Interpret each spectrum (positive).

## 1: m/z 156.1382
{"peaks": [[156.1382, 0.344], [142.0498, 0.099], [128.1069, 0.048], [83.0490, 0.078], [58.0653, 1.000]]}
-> Likely Triacetonamine, CC1(C)CC(=O)CC(C)(C)N1 (C9H17NO, [M+H]+). Confidence 0.80. Elutes at 602 s.
Peaks:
  58.0653 = C3H8N+ loss of C6H10O
  83.0490 = C5H7O+ loss of C4H11N
  128.1069 = C7H14NO+ loss of C2H4
  156.1382 = C9H18NO+ precursor
Candidates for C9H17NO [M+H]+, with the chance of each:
  Triacetonamine, CC1(C)CC(=O)CC(C)(C)N1 (0.80)
  not listed (0.20)

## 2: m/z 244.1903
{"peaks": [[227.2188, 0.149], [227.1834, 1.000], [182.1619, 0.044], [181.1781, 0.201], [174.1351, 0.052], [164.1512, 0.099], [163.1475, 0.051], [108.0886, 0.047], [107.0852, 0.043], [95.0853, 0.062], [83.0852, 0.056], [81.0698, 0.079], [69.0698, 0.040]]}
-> Composition C13H26NO3+; not identified further. A better scan would help confirm this. Some main peaks are unassigned, so the spectrum may be mixed. Elutes at 603 s.

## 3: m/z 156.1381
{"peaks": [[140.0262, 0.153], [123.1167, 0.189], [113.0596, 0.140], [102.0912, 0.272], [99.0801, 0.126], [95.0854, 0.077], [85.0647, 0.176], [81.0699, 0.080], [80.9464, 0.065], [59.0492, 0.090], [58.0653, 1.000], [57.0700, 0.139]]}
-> [M+H]+ of C9H17NO; best candidate, uncertain: Triacetonamine, CC1(C)CC(=O)CC(C)(C)N1. Confidence 0.64. Elutes at 612 s.
Peaks:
  57.0700 = C4H9+ loss of C5H9NO
  58.0653 = C3H8N+ loss of C6H10O
  59.0492 = C3H7O+ loss of C6H11N
  81.0699 = C6H9+ loss of C3H9NO
  85.0647 = C5H9O+ loss of C4H9N
  95.0854 = C7H11+ loss of C2H7NO
  99.0801 = C6H11O+ loss of C3H7N
  102.0912 = C5H12NO+ loss of C4H6
Candidates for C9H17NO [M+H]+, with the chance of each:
  Triacetonamine, CC1(C)CC(=O)CC(C)(C)N1 (0.64)
  not listed (0.36)

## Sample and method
Sample origin: Komagataella phaffii
MS platform: Q Exactive HF
Sample metadata: method: reverse phase, positive mode, DDA, Q Exactive HF
Project: Komagataella phaffii metabolites RP ACN
